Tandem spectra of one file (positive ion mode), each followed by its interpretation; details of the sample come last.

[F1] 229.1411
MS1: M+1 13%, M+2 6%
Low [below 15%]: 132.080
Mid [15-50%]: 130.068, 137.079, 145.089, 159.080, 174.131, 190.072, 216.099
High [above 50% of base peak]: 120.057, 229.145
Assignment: No confident match or formula. Observed at 752 s. Collision energy 15.

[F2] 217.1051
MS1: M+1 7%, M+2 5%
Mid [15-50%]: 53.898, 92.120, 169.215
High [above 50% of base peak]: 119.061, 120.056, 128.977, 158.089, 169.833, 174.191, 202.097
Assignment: Unknown. Observed at 761 s. Collision energy 15.

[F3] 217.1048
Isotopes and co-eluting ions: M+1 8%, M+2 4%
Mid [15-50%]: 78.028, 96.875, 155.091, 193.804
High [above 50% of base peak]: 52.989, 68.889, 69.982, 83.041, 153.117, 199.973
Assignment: Unassigned. Observed at 768 s. Collision energy 15.

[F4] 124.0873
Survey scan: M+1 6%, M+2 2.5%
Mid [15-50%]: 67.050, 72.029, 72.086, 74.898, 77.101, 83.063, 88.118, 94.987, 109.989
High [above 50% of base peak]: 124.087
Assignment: Best ion formula, uncertain: C6H10N3+. A better scan would help confirm this. Much of the strong signal is not assigned to this ion. Observed at 773 s. Collision energy 15.

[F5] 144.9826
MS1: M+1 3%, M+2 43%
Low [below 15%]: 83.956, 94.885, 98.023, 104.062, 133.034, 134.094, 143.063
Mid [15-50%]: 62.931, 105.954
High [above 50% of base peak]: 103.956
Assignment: Reads as inorganic or metal-containing ion. A better scan would help confirm this. Estimated probability 0.75. Observed at 793 s. Collision energy 15.

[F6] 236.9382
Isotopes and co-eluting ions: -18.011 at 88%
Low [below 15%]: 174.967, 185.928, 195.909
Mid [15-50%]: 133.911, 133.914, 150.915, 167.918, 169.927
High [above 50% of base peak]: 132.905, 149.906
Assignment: Reads as inorganic or metal-containing ion. A better scan would help confirm this. Estimated probability 0.78. Observed at 837 s. Collision energy 15.

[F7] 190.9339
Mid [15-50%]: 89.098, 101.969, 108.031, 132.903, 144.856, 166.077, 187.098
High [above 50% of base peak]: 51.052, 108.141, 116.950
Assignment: Not annotated. Observed at 846 s. Collision energy 15.

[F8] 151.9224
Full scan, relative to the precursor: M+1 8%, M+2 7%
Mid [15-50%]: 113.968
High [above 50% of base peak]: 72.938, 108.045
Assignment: Reads as inorganic or metal-containing ion. Estimated probability 0.80. Observed at 865 s. Collision energy 15.

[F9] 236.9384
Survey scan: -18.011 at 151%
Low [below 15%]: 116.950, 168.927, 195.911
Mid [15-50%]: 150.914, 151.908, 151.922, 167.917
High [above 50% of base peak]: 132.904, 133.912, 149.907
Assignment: Reads as inorganic or metal-containing ion. Estimated probability 0.80. Observed at 869 s. Collision energy 15.

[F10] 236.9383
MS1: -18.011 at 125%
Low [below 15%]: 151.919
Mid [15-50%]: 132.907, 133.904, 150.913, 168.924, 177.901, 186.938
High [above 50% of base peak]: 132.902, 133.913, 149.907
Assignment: Reads as inorganic or metal-containing ion. Estimated probability 0.80. Observed at 885 s. Collision energy 15.

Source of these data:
MS platform: Waters SYNAPT G2-S
